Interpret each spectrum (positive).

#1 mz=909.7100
333.2032(100.0) <C18H30NaO4+>;95.0854(56.7) <C7H11+>;81.0701(49.5) <C6H9+>;57.0704(40.3) <C4H9+>;83.0856(39.7) <C6H11+>;69.0701(39.6) <C5H9+>;97.1012(34.8) <C7H13+>;67.0547(27.9) <C5H7+>;
109.1010(24.1) <C8H13+>;71.0858(23.8) <C5H11+>;121.1013(23.7) <C9H13+>;55.0548(13.6) <C4H7+>;85.1012(11.4) <C6H13+>;823.7112(8.7) <C52H96NaO5+ (loss of C3H2O3)>;135.1167(7.6) <C10H15+>;471.2116(7.6);
605.5414(7.2);640.3762(7.1);93.0701(7.0) <C7H9+>;157.1002(6.3);212.8207(6.0);88.0601(5.8)
Annotation?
Tentative composition C55H98NaO8+. Elutes at 4.6 min.

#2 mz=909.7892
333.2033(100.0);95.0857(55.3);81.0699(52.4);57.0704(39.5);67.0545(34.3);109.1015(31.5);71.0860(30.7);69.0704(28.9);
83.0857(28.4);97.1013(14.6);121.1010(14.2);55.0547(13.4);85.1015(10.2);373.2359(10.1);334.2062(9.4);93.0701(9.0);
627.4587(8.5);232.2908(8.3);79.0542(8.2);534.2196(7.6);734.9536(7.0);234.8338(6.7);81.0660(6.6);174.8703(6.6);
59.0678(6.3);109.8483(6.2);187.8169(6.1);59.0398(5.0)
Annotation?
No annotation. Elutes at 4.6 min.

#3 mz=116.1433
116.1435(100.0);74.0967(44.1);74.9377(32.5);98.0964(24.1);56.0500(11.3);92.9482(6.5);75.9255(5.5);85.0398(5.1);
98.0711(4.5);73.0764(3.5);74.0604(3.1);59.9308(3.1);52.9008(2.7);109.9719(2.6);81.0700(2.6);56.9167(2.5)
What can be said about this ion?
Likely formula C7H17N ([M+H]+, ion C7H18N+). Elutes at 4.9 min.

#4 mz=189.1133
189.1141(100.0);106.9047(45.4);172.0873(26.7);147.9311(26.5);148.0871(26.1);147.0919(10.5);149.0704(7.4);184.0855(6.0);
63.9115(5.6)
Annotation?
Composition C10H13N4+; not identified further. Elutes at 5.4 min.

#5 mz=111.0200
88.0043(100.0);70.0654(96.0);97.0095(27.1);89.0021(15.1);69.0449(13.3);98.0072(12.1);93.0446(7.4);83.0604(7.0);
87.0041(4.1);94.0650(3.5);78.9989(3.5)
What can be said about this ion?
No confident match or formula. Elutes at 5.7 min.

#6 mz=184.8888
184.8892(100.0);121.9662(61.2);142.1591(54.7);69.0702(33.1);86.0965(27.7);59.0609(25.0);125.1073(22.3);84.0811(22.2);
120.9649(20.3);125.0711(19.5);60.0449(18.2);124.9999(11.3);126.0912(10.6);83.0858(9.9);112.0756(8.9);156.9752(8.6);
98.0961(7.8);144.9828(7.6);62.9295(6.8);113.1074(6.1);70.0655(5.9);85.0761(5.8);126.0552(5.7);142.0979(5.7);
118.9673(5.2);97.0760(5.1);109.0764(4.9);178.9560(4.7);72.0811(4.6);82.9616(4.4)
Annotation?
No confident match or formula. Elutes at 5.8 min.

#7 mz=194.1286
194.1293(100.0) <C10H16N3O+ precursor>;135.0443(43.5);135.0916(38.9) <C8H11N2+ (loss of C2H5NO)>;136.0867(35.0) <C7H10N3+ (loss of C3H6O)>;152.1181(30.7) <C8H14N3+ (loss of C2H2O)>;111.0919(27.5) <C6H11N2+ (loss of C4H5NO)>;135.1169(25.7);58.0656(18.2) <C3H8N+ (loss of C7H8N2O)>;
152.0819(15.2) <C7H10N3O+ (loss of C3H6)>;176.1188(15.2) <C10H14N3+ (loss of H2O)>;177.1005(13.4);124.0873(12.7) <C6H10N3+ (loss of C4H6O)>;176.0810(11.8);70.0653(11.5) <C4H8N+ (loss of C6H8N2O)>;153.1138(10.6);153.0773(10.0);
152.1437(9.8);93.0701(9.6) <C7H9+ (loss of C3H7N3O)>;109.0762(8.4) <C6H9N2+ (loss of C4H7NO)>;153.1024(8.3) <C8H13N2O+ (loss of C2H3N)>;152.0934(8.3);123.0530(7.8);59.0609(7.5) <C2H7N2+ (loss of C8H9NO)>;151.0984(7.3) <C9H13NO+•>;
125.0822(7.2);94.0654(7.0) <C6H8N+ (loss of C4H8N2O)>;135.0551(7.0) <C7H7N2O+ (loss of C3H9N)>;151.1234(6.6) <C9H15N2+ (loss of HNCO)>;177.0778(6.4);60.0449(6.0) <C2H6NO+ (loss of C8H10N2)>;95.0604(5.8) <C5H7N2+ (loss of C5H9NO)>;107.0604(5.7) <C6H7N2+ (loss of C4H9NO)>;
148.0873(5.7) <C8H10N3+ (loss of C2H6O)>;150.1027(5.7) <C8H12N3+ (loss of C2H4O)>;148.9774(5.4);123.0919(5.4) <C7H11N2+ (loss of C3H5NO)>
Annotation?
Likely formula C10H15N3O ([M+H]+, ion C10H16N3O+). Elutes at 5.8 min.

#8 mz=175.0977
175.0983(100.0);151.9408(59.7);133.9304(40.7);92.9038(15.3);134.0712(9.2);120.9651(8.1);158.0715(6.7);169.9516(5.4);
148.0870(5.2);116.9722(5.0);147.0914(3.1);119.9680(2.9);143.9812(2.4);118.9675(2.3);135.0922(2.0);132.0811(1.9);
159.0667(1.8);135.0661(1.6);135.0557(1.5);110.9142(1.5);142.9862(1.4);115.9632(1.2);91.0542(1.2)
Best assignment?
Tentative composition C9H11N4+. This ion alone may not settle the call. Elutes at 5.9 min.

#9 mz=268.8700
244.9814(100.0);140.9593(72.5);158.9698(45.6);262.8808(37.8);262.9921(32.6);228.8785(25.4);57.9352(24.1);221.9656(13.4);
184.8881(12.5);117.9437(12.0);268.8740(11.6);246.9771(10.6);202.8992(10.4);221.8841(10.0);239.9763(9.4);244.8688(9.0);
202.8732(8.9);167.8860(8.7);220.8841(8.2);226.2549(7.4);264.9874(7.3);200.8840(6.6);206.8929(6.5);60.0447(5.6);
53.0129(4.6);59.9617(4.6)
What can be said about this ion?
Reads as inorganic or metal-containing ion. Elutes at 6.0 min.

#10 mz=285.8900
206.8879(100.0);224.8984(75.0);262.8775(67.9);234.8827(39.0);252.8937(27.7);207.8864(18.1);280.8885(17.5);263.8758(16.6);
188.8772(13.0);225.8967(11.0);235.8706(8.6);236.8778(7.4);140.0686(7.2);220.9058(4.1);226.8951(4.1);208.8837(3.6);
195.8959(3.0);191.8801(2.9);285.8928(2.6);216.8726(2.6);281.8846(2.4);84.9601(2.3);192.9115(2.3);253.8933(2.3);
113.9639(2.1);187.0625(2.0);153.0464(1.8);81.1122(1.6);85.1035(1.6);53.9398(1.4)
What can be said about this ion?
Reads as inorganic or metal-containing ion. Elutes at 6.4 min.

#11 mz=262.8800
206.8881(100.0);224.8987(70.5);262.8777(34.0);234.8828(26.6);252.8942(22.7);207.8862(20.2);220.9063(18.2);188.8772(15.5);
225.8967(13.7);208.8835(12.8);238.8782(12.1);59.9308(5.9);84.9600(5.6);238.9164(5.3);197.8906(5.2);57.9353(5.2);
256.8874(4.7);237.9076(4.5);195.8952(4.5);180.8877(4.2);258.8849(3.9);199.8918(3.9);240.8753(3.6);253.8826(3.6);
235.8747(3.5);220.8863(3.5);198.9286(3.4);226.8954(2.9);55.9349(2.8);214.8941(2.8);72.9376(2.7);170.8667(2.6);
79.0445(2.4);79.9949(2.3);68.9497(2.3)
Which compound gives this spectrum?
Reads as inorganic or metal-containing ion. Elutes at 6.4 min.

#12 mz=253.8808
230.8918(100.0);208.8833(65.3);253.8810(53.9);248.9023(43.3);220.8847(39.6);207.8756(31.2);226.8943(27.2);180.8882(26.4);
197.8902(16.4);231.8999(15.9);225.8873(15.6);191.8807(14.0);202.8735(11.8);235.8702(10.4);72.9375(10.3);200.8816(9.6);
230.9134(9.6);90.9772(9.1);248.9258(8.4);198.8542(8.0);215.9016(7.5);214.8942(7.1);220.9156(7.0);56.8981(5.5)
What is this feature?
Reads as inorganic or metal-containing ion. Elutes at 6.4 min.

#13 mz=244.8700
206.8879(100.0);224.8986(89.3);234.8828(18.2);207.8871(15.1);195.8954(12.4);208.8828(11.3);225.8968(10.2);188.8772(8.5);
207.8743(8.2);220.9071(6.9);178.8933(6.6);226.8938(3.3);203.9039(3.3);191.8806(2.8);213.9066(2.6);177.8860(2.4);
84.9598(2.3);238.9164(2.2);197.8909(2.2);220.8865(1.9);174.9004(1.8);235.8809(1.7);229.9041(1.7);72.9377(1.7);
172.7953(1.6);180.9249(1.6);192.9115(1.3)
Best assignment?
Reads as inorganic or metal-containing ion. Elutes at 6.5 min.

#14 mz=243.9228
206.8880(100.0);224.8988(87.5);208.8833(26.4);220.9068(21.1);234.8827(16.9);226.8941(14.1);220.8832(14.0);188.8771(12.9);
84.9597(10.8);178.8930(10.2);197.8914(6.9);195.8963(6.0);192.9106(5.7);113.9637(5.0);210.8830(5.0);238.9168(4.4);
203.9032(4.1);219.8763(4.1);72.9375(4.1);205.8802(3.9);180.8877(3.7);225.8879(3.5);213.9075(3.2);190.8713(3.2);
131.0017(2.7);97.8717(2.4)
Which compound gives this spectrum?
Reads as inorganic or metal-containing ion. Elutes at 6.5 min.

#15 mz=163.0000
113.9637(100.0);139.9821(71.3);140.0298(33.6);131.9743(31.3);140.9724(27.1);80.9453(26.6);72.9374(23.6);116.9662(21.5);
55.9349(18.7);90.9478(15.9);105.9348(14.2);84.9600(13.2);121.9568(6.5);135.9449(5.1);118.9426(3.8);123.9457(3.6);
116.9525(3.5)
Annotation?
Reads as inorganic or metal-containing ion. Elutes at 6.6 min.

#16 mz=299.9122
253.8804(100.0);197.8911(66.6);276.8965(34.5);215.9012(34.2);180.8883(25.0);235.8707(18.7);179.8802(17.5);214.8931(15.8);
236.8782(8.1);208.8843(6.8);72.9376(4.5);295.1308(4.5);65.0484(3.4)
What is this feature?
Reads as inorganic or metal-containing ion. Elutes at 6.7 min.

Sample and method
Mass spectrometer: Q Exactive
Sample: run type: blank
Dataset: ABX 3D Mouse Plates 22-28
